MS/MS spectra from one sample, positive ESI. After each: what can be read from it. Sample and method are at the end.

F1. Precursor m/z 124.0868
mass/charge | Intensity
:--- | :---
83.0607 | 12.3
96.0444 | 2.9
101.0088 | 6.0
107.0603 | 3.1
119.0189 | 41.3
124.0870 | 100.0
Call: Ion formula probably C6H10N3+. Possibly formed in the source. RT 14.7 min.

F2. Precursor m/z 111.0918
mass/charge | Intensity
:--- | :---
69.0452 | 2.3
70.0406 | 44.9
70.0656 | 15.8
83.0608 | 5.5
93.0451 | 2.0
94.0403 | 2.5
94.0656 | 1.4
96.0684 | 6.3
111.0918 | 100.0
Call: Ion formula probably C6H11N2+. RT 15.2 min.

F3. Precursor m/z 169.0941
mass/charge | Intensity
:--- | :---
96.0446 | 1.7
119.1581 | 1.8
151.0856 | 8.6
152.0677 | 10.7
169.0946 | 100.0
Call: Likely formula C6H14N2O2 ([M+Na]+, ion C6H14N2NaO2+). Estimated probability 0.86. RT 15.0 min.
Annotated peaks: m/z 96.0446 C5H6NO+ (loss of CH8NNaO); m/z 152.0677 C6H11NNaO2+ (loss of NH3); m/z 169.0946 C6H14N2NaO2+ precursor

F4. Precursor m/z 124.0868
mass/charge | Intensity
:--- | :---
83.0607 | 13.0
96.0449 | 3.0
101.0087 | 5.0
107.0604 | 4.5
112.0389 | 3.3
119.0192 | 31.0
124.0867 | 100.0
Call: Ion formula probably C6H10N3+. The call may need more than this one scan. RT 14.5 min.

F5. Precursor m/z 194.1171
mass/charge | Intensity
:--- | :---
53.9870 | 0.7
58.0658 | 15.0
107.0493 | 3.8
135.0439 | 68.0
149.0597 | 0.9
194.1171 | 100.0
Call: [M]+ of C11H16NO2; best candidate, uncertain: (4-carboxyphenyl)methyl-trimethylazanium, C[N+](C)(C)Cc1ccc(C(=O)O)cc1. Estimated probability 0.58. RT 14.5 min.
Candidates for C11H16NO2 [M]+, with the chance of each: 0.58 (4-carboxyphenyl)methyl-trimethylazanium, C[N+](C)(C)Cc1ccc(C(=O)O)cc1; 0.06 (3-carboxyphenyl)methyl-trimethylazanium, C[N+](C)(C)Cc1cccc(C(=O)O)c1; 0.36 not listed
Annotated peaks: m/z 58.0658 C3H8N+; m/z 107.0493 C7H7O+ (loss of C4H9NO); m/z 135.0439 C8H7O2+ (loss of C3H9N); m/z 194.1171 C11H16NO2+ precursor

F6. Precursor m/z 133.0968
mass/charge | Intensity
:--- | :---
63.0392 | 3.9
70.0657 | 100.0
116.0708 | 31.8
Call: Likely formula C5H12N2O2 ([M+H]+, ion C5H13N2O2+). Estimated probability 0.88. RT 15.1 min.
Candidates for C5H12N2O2 [M+H]+, with the chance of each: 0.32 Ornithine, NCCCC(N)C(=O)O; 0.68 not listed
Annotated peaks: m/z 70.0657 C4H8N+ (loss of CH5NO2); m/z 116.0708 C5H10NO2+ (loss of NH3)

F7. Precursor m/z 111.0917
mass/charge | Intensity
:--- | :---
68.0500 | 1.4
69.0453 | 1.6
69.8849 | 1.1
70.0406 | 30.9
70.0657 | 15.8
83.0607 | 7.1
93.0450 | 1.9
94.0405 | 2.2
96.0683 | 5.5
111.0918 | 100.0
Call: Ion formula probably C6H11N2+. RT 14.3 min.

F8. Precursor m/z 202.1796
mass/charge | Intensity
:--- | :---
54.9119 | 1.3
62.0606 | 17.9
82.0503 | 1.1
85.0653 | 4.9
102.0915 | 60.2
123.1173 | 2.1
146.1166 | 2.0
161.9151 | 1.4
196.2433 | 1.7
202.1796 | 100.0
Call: [M+H]+ of C11H23NO2; a weak lead is 4-Hydroxy-1-(2-hydroxyethyl)-2,2,6,6-tetramethylpiperidine, CC1(C)CC(O)CC(C)(C)N1CCO or something close to it. Estimated probability 0.53. RT 14.8 min.
Candidates for C11H23NO2 [M+H]+, with the chance of each: 0.39 4-Hydroxy-1-(2-hydroxyethyl)-2,2,6,6-tetramethylpiperidine, CC1(C)CC(O)CC(C)(C)N1CCO; 0.04 1-(2-hydroxyethyl)-2,2,5,6-tetramethylpiperidin-4-ol, CC1C(O)CC(C)(C)N(CCO)C1C; 0.04 1-(2-hydroxyethyl)-2,2,5,5-tetramethylpiperidin-4-ol, CC1(C)CN(CCO)C(C)(C)CC1O; 0.53 not listed
Annotated peaks: m/z 62.0606 C2H8NO+; m/z 85.0653 C5H9O+; m/z 102.0915 C5H12NO+; m/z 202.1796 C11H24NO2+ precursor

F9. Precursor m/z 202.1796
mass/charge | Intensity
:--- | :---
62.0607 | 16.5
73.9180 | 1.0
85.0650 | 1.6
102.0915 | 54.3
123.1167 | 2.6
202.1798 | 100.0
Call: [M+H]+ of C11H23NO2; a weak lead is 4-Hydroxy-1-(2-hydroxyethyl)-2,2,6,6-tetramethylpiperidine, CC1(C)CC(O)CC(C)(C)N1CCO or something close to it. Likely class: Piperidines. Estimated probability 0.53. RT 14.4 min.
Candidates for C11H23NO2 [M+H]+, with the chance of each: 0.39 4-Hydroxy-1-(2-hydroxyethyl)-2,2,6,6-tetramethylpiperidine, CC1(C)CC(O)CC(C)(C)N1CCO; 0.04 1-(2-hydroxyethyl)-2,2,5,6-tetramethylpiperidin-4-ol, CC1C(O)CC(C)(C)N(CCO)C1C; 0.04 1-(2-hydroxyethyl)-2,2,5,5-tetramethylpiperidin-4-ol, CC1(C)CN(CCO)C(C)(C)CC1O; 0.53 not listed
Annotated peaks: m/z 62.0607 C2H8NO+; m/z 102.0915 C5H12NO+; m/z 123.1167 C9H15+ (loss of C2H9NO2); m/z 202.1798 C11H24NO2+ precursor

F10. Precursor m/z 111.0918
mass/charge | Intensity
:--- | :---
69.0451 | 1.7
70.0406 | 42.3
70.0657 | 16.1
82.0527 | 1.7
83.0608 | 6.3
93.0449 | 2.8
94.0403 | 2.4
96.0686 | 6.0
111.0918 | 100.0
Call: Ion formula probably C6H11N2+. RT 14.5 min.

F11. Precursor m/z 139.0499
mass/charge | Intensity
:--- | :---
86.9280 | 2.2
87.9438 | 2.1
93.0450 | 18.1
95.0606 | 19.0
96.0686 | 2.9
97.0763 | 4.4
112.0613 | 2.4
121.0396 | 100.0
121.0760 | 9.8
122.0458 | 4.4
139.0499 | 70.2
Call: [M+H]+ of C6H6N2O2; best candidate, uncertain: Urocanic acid, O=C(O)C=Cc1cnc[nH]1. Likely class: Azoles. Estimated probability 0.50. RT 14.8 min.
Candidates for C6H6N2O2 [M+H]+, with the chance of each: 0.50 Urocanic acid, O=C(O)C=Cc1cnc[nH]1; 0.50 not listed
Annotated peaks: m/z 93.0450 C5H5N2+ (loss of CH2O2); m/z 95.0606 C5H7N2+ (loss of CO2); m/z 121.0396 C6H5N2O+ (loss of H2O); m/z 139.0499 C6H7N2O2+ precursor

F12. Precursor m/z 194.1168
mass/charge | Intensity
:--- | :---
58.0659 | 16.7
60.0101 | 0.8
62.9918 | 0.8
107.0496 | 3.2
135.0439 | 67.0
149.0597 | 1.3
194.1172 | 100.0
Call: [M]+ of C11H16NO2; best candidate, uncertain: (4-carboxyphenyl)methyl-trimethylazanium, C[N+](C)(C)Cc1ccc(C(=O)O)cc1. Estimated probability 0.58. RT 14.8 min.
Candidates for C11H16NO2 [M]+, with the chance of each: 0.58 (4-carboxyphenyl)methyl-trimethylazanium, C[N+](C)(C)Cc1ccc(C(=O)O)cc1; 0.06 (3-carboxyphenyl)methyl-trimethylazanium, C[N+](C)(C)Cc1cccc(C(=O)O)c1; 0.36 not listed
Annotated peaks: m/z 58.0659 C3H8N+; m/z 107.0496 C7H7O+ (loss of C4H9NO); m/z 135.0439 C8H7O2+ (loss of C3H9N); m/z 194.1172 C11H16NO2+ precursor

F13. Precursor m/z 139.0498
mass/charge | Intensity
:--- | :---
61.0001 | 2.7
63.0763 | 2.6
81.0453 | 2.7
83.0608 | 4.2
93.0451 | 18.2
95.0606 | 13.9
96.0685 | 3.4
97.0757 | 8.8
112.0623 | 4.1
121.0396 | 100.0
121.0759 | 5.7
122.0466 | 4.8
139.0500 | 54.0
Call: [M+H]+ of C6H6N2O2; probably Urocanic acid, O=C(O)C=Cc1cnc[nH]1 or a near isomer. Likely class: Azoles. Estimated probability 0.74. RT 14.2 min.
Candidates for C6H6N2O2 [M+H]+, with the chance of each: 0.49 Urocanic acid, O=C(O)C=Cc1cnc[nH]1; 0.51 not listed
Annotated peaks: m/z 83.0608 C4H7N2+ (loss of C2O2); m/z 93.0451 C5H5N2+ (loss of CH2O2); m/z 95.0606 C5H7N2+ (loss of CO2); m/z 121.0396 C6H5N2O+ (loss of H2O); m/z 139.0500 C6H7N2O2+ precursor

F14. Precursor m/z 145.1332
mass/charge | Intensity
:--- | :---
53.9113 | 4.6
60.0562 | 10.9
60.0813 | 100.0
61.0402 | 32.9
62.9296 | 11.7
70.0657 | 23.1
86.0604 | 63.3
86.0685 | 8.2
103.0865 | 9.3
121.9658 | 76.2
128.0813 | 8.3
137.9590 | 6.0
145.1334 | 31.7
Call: Likely formula C7H16N2O ([M+H]+, ion C7H17N2O+). Estimated probability 0.86. RT 14.4 min.
Annotated peaks: m/z 60.0813 C3H10N+ (loss of C4H7NO); m/z 70.0657 C4H8N+ (loss of C3H9NO); m/z 86.0604 C4H8NO+ (loss of C3H9N); m/z 103.0865 C4H11N2O+ (loss of C3H6); m/z 145.1334 C7H17N2O+ precursor

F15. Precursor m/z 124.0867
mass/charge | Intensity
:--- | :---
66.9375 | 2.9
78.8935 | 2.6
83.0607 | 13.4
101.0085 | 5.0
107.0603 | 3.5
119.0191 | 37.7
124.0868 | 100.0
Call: Small ions: 107.0603 C6H7N2+, 83.0607 C4H7N2+. No confident formula. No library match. RT 15.2 min.

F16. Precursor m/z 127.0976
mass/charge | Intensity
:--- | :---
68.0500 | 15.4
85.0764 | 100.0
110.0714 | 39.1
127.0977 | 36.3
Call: Likely formula C5H10N4 ([M+H]+, ion C5H11N4+). Likely class: Organonitrogen compounds. Estimated probability 0.87. RT 14.2 min.
Candidates for C5H10N4 [M+H]+, with the chance of each: 0.49 2-(3-cyanopropyl)guanidine, N#CCCCN=C(N)N; 0.04 5,6-dihydro-1H-pyridazine-2-carboximidamide, N=C(N)N1C=CCCN1; 0.47 not listed
Annotated peaks: m/z 68.0500 C4H6N+ (loss of CH5N3); m/z 85.0764 C4H9N2+ (loss of CH2N2); m/z 110.0714 C5H8N3+ (loss of NH3); m/z 127.0977 C5H11N4+ precursor

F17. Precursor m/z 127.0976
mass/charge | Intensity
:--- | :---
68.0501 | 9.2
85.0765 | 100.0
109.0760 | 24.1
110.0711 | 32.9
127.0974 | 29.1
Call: Likely formula C5H10N4 ([M+H]+, ion C5H11N4+). Estimated probability 0.86. RT 14.4 min.
Candidates for C5H10N4 [M+H]+, with the chance of each: 0.49 2-(3-cyanopropyl)guanidine, N#CCCCN=C(N)N; 0.04 5,6-dihydro-1H-pyridazine-2-carboximidamide, N=C(N)N1C=CCCN1; 0.47 not listed
Annotated peaks: m/z 68.0501 C4H6N+ (loss of CH5N3); m/z 85.0765 C4H9N2+ (loss of CH2N2); m/z 110.0711 C5H8N3+ (loss of NH3); m/z 127.0974 C5H11N4+ precursor

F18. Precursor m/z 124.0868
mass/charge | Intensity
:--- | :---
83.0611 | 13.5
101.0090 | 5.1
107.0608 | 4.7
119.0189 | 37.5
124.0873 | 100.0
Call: The ion is C6H10N3+. A better scan would help confirm this. RT 14.3 min.

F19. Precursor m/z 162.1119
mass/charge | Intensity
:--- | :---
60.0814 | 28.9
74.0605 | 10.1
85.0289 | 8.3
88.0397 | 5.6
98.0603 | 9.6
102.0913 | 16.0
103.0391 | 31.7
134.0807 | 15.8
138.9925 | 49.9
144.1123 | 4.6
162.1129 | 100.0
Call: The ion is C7H16NO3+. Estimated probability 1.00. RT 14.8 min.
Annotated peaks: m/z 60.0814 C3H10N+; m/z 74.0605 C3H8NO+ (loss of C4H8O2); m/z 85.0289 C4H5O2+ (loss of C3H11NO); m/z 88.0397 C3H6NO2+ (loss of C4H10O); m/z 98.0603 C5H8NO+ (loss of C2H8O2); m/z 102.0913 C5H12NO+ (loss of C2H4O2); m/z 103.0391 C4H7O3+ (loss of C3H9N); m/z 134.0807 C5H12NO3+ (loss of C2H4); m/z 162.1129 C7H16NO3+ precursor

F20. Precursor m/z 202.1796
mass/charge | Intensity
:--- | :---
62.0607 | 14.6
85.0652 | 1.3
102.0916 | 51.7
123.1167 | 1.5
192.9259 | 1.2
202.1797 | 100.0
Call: [M+H]+ of C11H23NO2; a weak lead is 4-Hydroxy-1-(2-hydroxyethyl)-2,2,6,6-tetramethylpiperidine, CC1(C)CC(O)CC(C)(C)N1CCO or something close to it. Likely class: Piperidines. Estimated probability 0.53. RT 14.6 min.
Candidates for C11H23NO2 [M+H]+, with the chance of each: 0.39 4-Hydroxy-1-(2-hydroxyethyl)-2,2,6,6-tetramethylpiperidine, CC1(C)CC(O)CC(C)(C)N1CCO; 0.04 1-(2-hydroxyethyl)-2,2,5,6-tetramethylpiperidin-4-ol, CC1C(O)CC(C)(C)N(CCO)C1C; 0.04 1-(2-hydroxyethyl)-2,2,5,5-tetramethylpiperidin-4-ol, CC1(C)CN(CCO)C(C)(C)CC1O; 0.53 not listed
Annotated peaks: m/z 62.0607 C2H8NO+; m/z 102.0916 C5H12NO+; m/z 202.1797 C11H24NO2+ precursor

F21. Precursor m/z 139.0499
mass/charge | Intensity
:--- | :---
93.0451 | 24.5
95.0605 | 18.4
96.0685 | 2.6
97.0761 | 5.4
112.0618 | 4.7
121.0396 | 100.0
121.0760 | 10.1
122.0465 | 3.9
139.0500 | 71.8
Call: [M+H]+ of C6H6N2O2; best candidate, uncertain: Urocanic acid, O=C(O)C=Cc1cnc[nH]1. Likely class: Azoles. Estimated probability 0.50. RT 14.4 min.
Candidates for C6H6N2O2 [M+H]+, with the chance of each: 0.50 Urocanic acid, O=C(O)C=Cc1cnc[nH]1; 0.50 not listed
Annotated peaks: m/z 93.0451 C5H5N2+ (loss of CH2O2); m/z 95.0605 C5H7N2+ (loss of CO2); m/z 121.0396 C6H5N2O+ (loss of H2O); m/z 139.0500 C6H7N2O2+ precursor

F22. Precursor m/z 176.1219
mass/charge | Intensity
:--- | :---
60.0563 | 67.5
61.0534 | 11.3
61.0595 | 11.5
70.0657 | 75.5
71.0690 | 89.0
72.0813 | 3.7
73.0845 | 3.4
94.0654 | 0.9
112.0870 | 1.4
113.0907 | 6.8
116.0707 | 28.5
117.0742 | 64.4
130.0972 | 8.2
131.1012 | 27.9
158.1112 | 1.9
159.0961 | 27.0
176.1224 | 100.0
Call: The ion is C6H15N4O2+. The selected precursor is its M+1 isotope peak. RT 14.5 min.

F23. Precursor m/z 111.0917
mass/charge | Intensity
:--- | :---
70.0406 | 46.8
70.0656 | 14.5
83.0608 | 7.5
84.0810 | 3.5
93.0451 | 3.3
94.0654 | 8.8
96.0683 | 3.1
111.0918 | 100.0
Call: Ion formula probably C6H11N2+. RT 15.0 min.

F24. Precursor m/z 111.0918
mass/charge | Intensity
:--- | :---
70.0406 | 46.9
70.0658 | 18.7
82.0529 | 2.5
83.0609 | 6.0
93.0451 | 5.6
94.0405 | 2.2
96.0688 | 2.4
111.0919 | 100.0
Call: Ion formula probably C6H11N2+. RT 14.7 min.

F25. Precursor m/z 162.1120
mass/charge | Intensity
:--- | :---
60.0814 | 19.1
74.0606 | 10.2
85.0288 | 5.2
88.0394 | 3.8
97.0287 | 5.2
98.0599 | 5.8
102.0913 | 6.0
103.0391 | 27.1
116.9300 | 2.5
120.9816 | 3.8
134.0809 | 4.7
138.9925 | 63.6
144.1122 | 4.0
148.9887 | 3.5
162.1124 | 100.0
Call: The ion is C7H16NO3+. RT 14.4 min.

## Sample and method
Organism or sample type: Homo sapiens
Acquired on: Q-Exactive HF
Sample metadata: treatment: before mindfulness training (control); time: before training
Title: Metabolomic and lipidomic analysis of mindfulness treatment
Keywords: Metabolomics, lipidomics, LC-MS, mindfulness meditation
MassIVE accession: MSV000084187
